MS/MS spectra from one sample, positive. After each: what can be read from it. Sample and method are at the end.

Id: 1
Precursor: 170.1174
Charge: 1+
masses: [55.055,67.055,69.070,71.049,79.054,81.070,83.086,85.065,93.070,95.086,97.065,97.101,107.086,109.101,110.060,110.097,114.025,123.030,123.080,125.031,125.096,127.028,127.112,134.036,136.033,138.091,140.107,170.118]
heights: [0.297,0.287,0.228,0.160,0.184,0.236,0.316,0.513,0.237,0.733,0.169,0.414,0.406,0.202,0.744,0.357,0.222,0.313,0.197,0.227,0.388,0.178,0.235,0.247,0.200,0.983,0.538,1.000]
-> Ion C9H16NO2+, likely [M+H]+ of C9H15NO2; structure open. (p = 0.81). RT 2.2 min.
Annotated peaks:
  170.118 precursor
  140.107 C8H14NO+ loss of CH2O
  138.091 C8H12NO+ loss of CH4O
  127.112 C8H15O+ loss of HNCO
  125.096 C8H13O+ loss of CH3NO
  123.080 C8H11O+ loss of CH5NO
  110.097 C7H12N+ loss of C2H4O2
  110.060 C6H8NO+ loss of C3H8O
  109.101 C8H13+ loss of CH3NO2
  107.086 C8H11+ loss of CH5NO2
  97.101 C7H13+ loss of C2H3NO2
  97.065 C6H9O+ loss of C3H7NO
  95.086 C7H11+ loss of C2H5NO2
  93.070 C7H9+ loss of C2H7NO2
  85.065 C5H9O+ loss of C4H7NO
  83.086 C6H11+ loss of C3H5NO2
  81.070 C6H9+ loss of C3H7NO2
  79.054 C6H7+ loss of C3H9NO2
  71.049 C4H7O+ loss of C5H9NO
  69.070 C5H9+
  67.055 C5H7+
  55.055 C4H7+

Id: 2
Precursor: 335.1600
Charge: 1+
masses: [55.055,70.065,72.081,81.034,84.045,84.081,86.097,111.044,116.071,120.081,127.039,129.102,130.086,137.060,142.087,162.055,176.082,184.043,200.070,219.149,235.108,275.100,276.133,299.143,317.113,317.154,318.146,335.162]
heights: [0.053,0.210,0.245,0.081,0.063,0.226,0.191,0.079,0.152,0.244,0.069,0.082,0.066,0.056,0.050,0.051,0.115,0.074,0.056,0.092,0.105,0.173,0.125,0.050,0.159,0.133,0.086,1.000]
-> Best ion formula, uncertain: C17H23N2O5+. (p = 0.64). RT 1.6 min.
Annotated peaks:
  335.162 precursor
  235.108 C12H15N2O3+
  219.149 C13H19N2O+
  200.070 C12H10NO2+
  176.082 C11H12O2+•
  162.055 C9H8NO2+
  142.087 C7H12NO2+
  137.060 C8H9O2+
  130.086 C6H12NO2+
  129.102 C6H13N2O+
  127.039 C6H7O3+
  120.081 C8H10N+
  116.071 C5H10NO2+
  111.044 C6H7O2+
  86.097 C5H12N+
  84.081 C5H10N+
  84.045 C4H6NO+
  81.034 C5H5O+
  72.081 C4H10N+
  70.065 C4H8N+
  55.055 C4H7+

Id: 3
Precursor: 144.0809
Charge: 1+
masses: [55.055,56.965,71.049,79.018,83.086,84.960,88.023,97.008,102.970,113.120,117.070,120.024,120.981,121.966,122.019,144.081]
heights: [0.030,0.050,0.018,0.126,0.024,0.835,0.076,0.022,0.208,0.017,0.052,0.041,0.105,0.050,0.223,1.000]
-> Best ion formula, uncertain: C10H10N+. A better scan would help confirm this. Much of the strong signal is not assigned to this ion. RT 1.5 min.

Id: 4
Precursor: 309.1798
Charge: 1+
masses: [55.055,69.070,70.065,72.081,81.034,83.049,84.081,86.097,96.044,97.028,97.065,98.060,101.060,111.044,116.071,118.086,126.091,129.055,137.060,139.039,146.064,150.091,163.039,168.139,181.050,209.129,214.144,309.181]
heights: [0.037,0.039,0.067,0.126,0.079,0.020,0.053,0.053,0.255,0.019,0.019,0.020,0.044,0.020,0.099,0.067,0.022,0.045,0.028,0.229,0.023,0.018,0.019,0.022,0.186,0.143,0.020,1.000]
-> Best ion formula, uncertain: C16H25N2O4+. This spectrum alone may not be enough to confirm it. (p = 0.56). RT 2.0 min.
Annotated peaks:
  309.181 precursor
  214.144 C11H20NO3+ loss of C5H5NO
  209.129 C11H17N2O2+
  181.050 C9H9O4+
  168.139 C10H18NO+
  163.039 C9H7O3+
  150.091 C9H12NO+
  139.039 C7H7O3+
  137.060 C8H9O2+
  129.055 C6H9O3+
  126.091 C7H12NO+
  118.086 C5H12NO2+
  116.071 C5H10NO2+
  111.044 C6H7O2+
  101.060 C5H9O2+
  98.060 C5H8NO+
  97.065 C6H9O+
  97.028 C5H5O2+
  96.044 C5H6NO+
  86.097 C5H12N+
  84.081 C5H10N+
  83.049 C5H7O+
  81.034 C5H5O+
  72.081 C4H10N+
  70.065 C4H8N+
  69.070 C5H9+
  55.055 C4H7+

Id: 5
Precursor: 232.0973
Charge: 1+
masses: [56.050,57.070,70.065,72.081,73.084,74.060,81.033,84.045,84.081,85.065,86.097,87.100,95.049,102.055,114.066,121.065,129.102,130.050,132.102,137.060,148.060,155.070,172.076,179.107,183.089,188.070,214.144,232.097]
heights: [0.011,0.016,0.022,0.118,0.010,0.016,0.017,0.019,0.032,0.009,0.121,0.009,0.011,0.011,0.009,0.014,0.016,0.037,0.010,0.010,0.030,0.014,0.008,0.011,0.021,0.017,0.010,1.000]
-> Ion formula C13H14NO3+; adduct and structure open. A better scan would help confirm this. RT 1.5 min.

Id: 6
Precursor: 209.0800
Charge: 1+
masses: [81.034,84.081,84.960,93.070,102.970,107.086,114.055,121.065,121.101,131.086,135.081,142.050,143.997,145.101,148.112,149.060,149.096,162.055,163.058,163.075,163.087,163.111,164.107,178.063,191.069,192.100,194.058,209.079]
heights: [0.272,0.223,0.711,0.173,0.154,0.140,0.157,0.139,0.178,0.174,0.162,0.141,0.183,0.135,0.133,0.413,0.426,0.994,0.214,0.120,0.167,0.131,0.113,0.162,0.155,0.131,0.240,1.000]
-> Losses from the precursor: CH2O2 to 163.075, C2H4O2 to 149.060, C2H2O3 to 135.081. Low-mass fragments fit 142.050 C6H8NO3+, 131.086 C10H11+, 114.055 C5H8NO2+, 107.086 C8H11+, 93.070 C7H9+. RT 1.8 min.

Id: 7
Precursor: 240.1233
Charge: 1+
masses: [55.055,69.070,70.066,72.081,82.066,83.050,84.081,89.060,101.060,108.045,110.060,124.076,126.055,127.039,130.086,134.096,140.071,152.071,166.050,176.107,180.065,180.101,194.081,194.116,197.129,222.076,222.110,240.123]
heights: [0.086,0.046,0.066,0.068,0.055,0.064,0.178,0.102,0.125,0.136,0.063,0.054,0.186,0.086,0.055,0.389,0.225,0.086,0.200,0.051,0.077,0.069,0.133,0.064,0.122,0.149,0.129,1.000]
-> Ion C12H18NO4+, likely [M+H]+ of C12H17NO4; structure open. (p = 0.82). RT 1.5 min.
Annotated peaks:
  240.123 precursor
  194.081 C10H12NO3+ loss of C2H6O
  180.101 C10H14NO2+ loss of C2H4O2
  180.065 C9H10NO3+ loss of C3H8O
  176.107 C11H14NO+ loss of CH2O2 + H2O
  166.050 C8H8NO3+ loss of C4H10O
  152.071 C8H10NO2+ loss of C4H8O2
  140.071 C7H10NO2+
  134.096 C9H12N+
  130.086 C6H12NO2+
  127.039 C6H7O3+
  126.055 C6H8NO2+
  124.076 C7H10NO+
  110.060 C6H8NO+
  108.045 C6H6NO+
  101.060 C5H9O2+
  89.060 C4H9O2+
  84.081 C5H10N+
  83.050 C5H7O+
  82.066 C5H8N+
  72.081 C4H10N+
  70.066 C4H8N+
  69.070 C5H9+
  55.055 C4H7+

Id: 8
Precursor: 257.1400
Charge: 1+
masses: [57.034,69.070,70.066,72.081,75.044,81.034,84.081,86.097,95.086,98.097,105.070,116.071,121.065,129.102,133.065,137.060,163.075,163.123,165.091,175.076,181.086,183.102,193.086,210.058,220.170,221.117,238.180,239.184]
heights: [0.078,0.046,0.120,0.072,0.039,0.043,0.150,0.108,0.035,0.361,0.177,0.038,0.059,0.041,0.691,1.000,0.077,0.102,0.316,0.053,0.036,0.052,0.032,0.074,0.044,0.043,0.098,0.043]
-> Low-mass fragments fit 105.070 C8H9+, 98.097 C6H12N+, 86.097 C5H12N+, 84.081 C5H10N+, 72.081 C4H10N+, 70.066 C4H8N+, 57.034 C3H5O+. Possible markers: 84.081 (lysine or pipecolate immonium). RT 1.8 min.

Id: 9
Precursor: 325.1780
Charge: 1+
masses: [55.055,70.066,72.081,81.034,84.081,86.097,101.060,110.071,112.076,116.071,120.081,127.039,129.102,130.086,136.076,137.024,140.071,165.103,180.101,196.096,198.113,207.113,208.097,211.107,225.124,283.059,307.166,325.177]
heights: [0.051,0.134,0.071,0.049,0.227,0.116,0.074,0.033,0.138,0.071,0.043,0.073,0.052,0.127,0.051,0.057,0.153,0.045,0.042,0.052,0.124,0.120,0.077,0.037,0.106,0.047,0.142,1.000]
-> Best ion formula, uncertain: C16H25N2O5+. This ion alone may not settle the call. (p = 0.78). RT 1.8 min.
Annotated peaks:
  325.177 precursor
  307.166 C16H23N2O4+ loss of H2O
  225.124 C11H17N2O3+
  211.107 C10H15N2O3+
  208.097 C11H14NO3+
  207.113 C11H15N2O2+
  198.113 C10H16NO3+
  196.096 C10H14NO3+
  180.101 C10H14NO2+
  165.103 C9H13N2O+
  140.071 C7H10NO2+
  137.024 C7H5O3+
  136.076 C8H10NO+
  130.086 C6H12NO2+
  129.102 C6H13N2O+
  127.039 C6H7O3+
  120.081 C8H10N+
  116.071 C5H10NO2+
  112.076 C6H10NO+
  101.060 C5H9O2+
  86.097 C5H12N+
  84.081 C5H10N+
  81.034 C5H5O+
  72.081 C4H10N+
  70.066 C4H8N+
  55.055 C4H7+

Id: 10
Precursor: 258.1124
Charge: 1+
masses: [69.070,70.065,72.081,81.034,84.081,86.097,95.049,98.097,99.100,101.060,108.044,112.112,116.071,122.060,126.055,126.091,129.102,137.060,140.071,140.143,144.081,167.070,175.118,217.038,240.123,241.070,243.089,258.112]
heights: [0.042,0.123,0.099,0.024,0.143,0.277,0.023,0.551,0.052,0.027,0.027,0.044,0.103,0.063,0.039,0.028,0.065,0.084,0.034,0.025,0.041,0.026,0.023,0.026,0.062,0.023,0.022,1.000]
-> Ion formula C15H16NO3+; adduct and structure open. A better scan would help confirm this. RT 1.6 min.

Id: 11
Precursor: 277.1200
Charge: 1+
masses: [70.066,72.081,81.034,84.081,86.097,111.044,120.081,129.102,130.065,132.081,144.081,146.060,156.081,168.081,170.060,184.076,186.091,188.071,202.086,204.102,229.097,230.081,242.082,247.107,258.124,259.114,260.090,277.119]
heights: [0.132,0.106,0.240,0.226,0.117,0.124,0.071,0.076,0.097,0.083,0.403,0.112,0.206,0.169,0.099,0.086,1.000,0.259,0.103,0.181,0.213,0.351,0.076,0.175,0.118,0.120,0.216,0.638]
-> Ion C14H17N2O4+, likely [M+H]+ of C14H16N2O4; structure open. (p = 0.85). RT 1.4 min.
Annotated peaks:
  277.119 precursor
  260.090 C14H14NO4+ loss of NH3
  247.107 C13H15N2O3+ loss of CH2O
  242.082 C14H12NO3+ loss of H2O + NH3
  230.081 C13H12NO3+ loss of CH5NO
  229.097 C13H13N2O2+ loss of CH4O2
  204.102 C12H14NO2+ loss of C2H3NO2
  202.086 C12H12NO2+ loss of C2H5NO2
  188.071 C11H10NO2+ loss of C3H7NO2
  186.091 C12H12NO+ loss of C2H5NO3
  184.076 C12H10NO+ loss of C2H7NO3
  170.060 C11H8NO+
  168.081 C12H10N+
  156.081 C11H10N+
  146.060 C9H8NO+
  144.081 C10H10N+
  132.081 C9H10N+
  130.065 C9H8N+
  129.102 C6H13N2O+
  120.081 C8H10N+
  111.044 C6H7O2+
  86.097 C5H12N+
  84.081 C5H10N+
  81.034 C5H5O+
  72.081 C4H10N+
  70.066 C4H8N+

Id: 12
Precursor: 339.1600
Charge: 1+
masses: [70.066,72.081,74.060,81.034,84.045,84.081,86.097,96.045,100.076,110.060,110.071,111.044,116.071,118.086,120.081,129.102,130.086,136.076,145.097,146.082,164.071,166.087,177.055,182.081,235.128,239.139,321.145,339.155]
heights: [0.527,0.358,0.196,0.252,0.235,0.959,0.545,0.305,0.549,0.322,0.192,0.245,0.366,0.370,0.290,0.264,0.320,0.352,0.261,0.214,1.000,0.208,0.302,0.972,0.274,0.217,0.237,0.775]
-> Low-mass fragments fit 146.082 C6H12NO3+, 120.081 C8H10N+, 118.086 C5H12NO2+, 116.071 C5H10NO2+, 86.097 C5H12N+, 84.081 C5H10N+, 84.045 C4H6NO+, 74.060 C3H8NO+, 72.081 C4H10N+, 70.066 C4H8N+. Possible markers: 120.081 (phenylalanine immonium), 86.097 (leucine or isoleucine immonium), 84.081 (lysine or pipecolate immonium). RT 1.6 min.

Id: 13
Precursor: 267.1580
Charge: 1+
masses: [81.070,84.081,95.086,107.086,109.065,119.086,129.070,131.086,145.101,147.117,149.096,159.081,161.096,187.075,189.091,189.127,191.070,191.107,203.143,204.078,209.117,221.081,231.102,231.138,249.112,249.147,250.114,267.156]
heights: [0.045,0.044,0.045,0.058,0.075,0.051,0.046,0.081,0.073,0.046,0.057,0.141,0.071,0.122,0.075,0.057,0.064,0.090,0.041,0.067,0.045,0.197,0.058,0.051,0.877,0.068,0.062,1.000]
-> Low-mass fragments fit 147.117 C11H15+, 145.101 C11H13+, 131.086 C10H11+, 119.086 C9H11+, 107.086 C8H11+, 95.086 C7H11+, 81.070 C6H9+. RT 2.3 min.

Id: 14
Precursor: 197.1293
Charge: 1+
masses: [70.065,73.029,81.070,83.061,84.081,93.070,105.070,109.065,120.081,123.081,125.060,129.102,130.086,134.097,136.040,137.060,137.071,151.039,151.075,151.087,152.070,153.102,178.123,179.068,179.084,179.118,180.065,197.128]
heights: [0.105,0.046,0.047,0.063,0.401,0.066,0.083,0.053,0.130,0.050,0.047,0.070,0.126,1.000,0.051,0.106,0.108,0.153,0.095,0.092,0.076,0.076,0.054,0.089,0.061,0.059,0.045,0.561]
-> Ion C10H17N2O2+, likely [M+H]+ of C10H16N2O2; structure open. (p = 0.87). RT 1.4 min.
Ranked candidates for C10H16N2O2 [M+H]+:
  alpha-Amino-1H-pyrrole-1-hexanoic acid, NC(CCCCn1cccc1)C(=O)O: 43%
  Amyclenomycin, NC1C=CC(CCC(N)C(=O)O)C=C1: 4%
  something else: 53%
Annotated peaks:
  197.128 precursor
  179.118 C10H15N2O+ loss of H2O
  153.102 C8H13N2O+ loss of C2H4O
  152.070 C8H10NO2+ loss of C2H7N
  151.087 C8H11N2O+ loss of C2H6O
  151.075 C9H11O2+ loss of CH6N2
  137.071 C7H9N2O+ loss of C3H8O
  137.060 C8H9O2+ loss of C2H8N2
  134.097 C9H12N+ loss of CH5NO2
  130.086 C6H12NO2+ loss of C4H5N
  129.102 C6H13N2O+ loss of C4H4O
  125.060 C7H9O2+ loss of C3H8N2
  123.081 C8H11O+ loss of C2H6N2O
  120.081 C8H10N+ loss of C2H7NO2
  109.065 C7H9O+ loss of C3H8N2O
  105.070 C8H9+ loss of C2H8N2O2
  93.070 C7H9+
  84.081 C5H10N+
  83.061 C4H7N2+
  81.070 C6H9+
  73.029 C3H5O2+
  70.065 C4H8N+

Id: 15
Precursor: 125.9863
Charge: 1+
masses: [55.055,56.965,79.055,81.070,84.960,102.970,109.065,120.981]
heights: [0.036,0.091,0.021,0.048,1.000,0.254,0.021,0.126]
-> Probably not a sample metabolite as such: calcium adduct ion, CaC3H4NO2+. (p = 0.65). RT 1.6 min.

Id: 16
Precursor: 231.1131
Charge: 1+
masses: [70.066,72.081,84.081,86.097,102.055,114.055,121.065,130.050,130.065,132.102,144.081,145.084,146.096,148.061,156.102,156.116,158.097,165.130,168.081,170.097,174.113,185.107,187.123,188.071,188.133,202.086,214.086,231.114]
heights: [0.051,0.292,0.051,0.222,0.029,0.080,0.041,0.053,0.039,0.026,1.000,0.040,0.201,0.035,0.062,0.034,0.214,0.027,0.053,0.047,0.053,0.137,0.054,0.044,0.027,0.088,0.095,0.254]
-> [M+H]+ of C13H14N2O2; best candidate, uncertain: Tetrahydroharman-3-carboxylic acid, CC1NC(C(=O)O)Cc2c1[nH]c1ccccc21. Class: Harmala alkaloids. A better scan would help confirm this. (p = 0.51). RT 1.7 min.
Ranked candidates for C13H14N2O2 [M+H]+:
  Tetrahydroharman-3-carboxylic acid, CC1NC(C(=O)O)Cc2c1[nH]c1ccccc21: 51%
  CC1c2c([nH]c3ccccc23)CNC1C(=O)O: 7%
  CC1NCC(C(=O)O)c2c1[nH]c1ccccc21: 7%
  something else: 35%
Annotated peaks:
  231.114 precursor
  214.086 C13H12NO2+ loss of NH3
  202.086 C12H12NO2+ loss of CH3N
  188.071 C11H10NO2+ loss of C2H5N
  187.123 C12H15N2+ loss of CO2
  185.107 C12H13N2+ loss of CH2O2
  170.097 C12H12N+ loss of CH3NO2
  168.081 C12H10N+ loss of CH5NO2
  158.097 C11H12N+ loss of C2H3NO2
  146.096 C10H12N+ loss of C3H3NO2
  144.081 C10H10N+ loss of C3H5NO2
  121.065 C8H9O+
  114.055 C5H8NO2+
  84.081 C5H10N+
  72.081 C4H10N+
  70.066 C4H8N+

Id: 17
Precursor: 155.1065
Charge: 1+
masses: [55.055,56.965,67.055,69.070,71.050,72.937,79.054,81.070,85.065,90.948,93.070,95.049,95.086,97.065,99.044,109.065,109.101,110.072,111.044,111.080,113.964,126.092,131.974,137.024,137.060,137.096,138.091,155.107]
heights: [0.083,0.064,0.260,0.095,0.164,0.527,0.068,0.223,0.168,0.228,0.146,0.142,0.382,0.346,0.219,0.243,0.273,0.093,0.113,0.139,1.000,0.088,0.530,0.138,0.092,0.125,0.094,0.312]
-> Ion C9H15O2+, likely [M+H]+ of C9H14O2; structure open. (p = 0.74). RT 1.5 min.
Annotated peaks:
  155.107 precursor
  137.096 C9H13O+ loss of H2O
  111.080 C7H11O+ loss of C2H4O
  111.044 C6H7O2+ loss of C3H8
  109.101 C8H13+ loss of CH2O2
  109.065 C7H9O+ loss of C2H6O
  99.044 C5H7O2+ loss of C4H8
  97.065 C6H9O+ loss of C3H6O
  95.086 C7H11+ loss of C2H4O2
  95.049 C6H7O+ loss of C3H8O
  93.070 C7H9+ loss of C2H6O2
  85.065 C5H9O+ loss of C4H6O
  81.070 C6H9+ loss of C3H6O2
  79.054 C6H7+ loss of C3H8O2
  71.050 C4H7O+ loss of C5H8O
  69.070 C5H9+ loss of C4H6O2
  67.055 C5H7+ loss of C4H8O2
  55.055 C4H7+

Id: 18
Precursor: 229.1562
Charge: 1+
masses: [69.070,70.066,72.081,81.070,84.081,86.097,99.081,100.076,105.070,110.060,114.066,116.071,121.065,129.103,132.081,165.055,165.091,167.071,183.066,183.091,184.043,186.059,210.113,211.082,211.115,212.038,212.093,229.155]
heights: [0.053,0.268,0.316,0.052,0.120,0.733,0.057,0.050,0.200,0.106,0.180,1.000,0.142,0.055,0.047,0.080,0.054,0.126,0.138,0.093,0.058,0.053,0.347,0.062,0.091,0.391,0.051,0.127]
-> Ion C11H21N2O3+, likely [M+H]+ of C11H20N2O3; structure open. A better scan would help confirm this. (p = 0.71). RT 1.5 min.
Ranked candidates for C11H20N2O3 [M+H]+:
  Leucylproline, CC(C)CC(N)C(=O)N1CCCC1C(=O)O: 7%
  H-Ile-Pro-OH, CCC(C)C(N)C(=O)N1CCCC1C(=O)O: 5%
  something else: 88%
Annotated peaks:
  229.155 precursor
  165.091 C10H13O2+ loss of CH8N2O
  132.081 C9H10N+ loss of C2H11NO3
  129.103 C6H13N2O+
  121.065 C8H9O+
  116.071 C5H10NO2+
  110.060 C6H8NO+
  105.070 C8H9+
  100.076 C5H10NO+
  99.081 C6H11O+
  86.097 C5H12N+
  84.081 C5H10N+
  81.070 C6H9+
  72.081 C4H10N+
  70.066 C4H8N+
  69.070 C5H9+

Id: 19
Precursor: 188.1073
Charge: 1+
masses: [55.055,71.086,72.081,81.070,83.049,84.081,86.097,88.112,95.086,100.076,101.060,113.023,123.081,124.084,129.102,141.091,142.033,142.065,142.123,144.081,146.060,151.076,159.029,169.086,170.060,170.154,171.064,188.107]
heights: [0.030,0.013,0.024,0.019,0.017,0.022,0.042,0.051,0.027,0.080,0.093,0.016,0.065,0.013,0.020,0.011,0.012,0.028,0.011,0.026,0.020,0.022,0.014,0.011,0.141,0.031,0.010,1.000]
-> Best ion formula, uncertain: C12H14NO+. A better scan would help confirm this. RT 1.5 min.

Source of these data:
Organism or sample type: Homo sapiens
MS platform: Q Exactive
Study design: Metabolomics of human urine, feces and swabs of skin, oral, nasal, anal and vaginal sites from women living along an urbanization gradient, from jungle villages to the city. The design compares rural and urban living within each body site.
Material: feces
Method: C18 positive ESI, Q Exactive
Extract: ethanol-water (9:1)
Clinical group: healthy
Study: Amerindians UrbanizationGradient
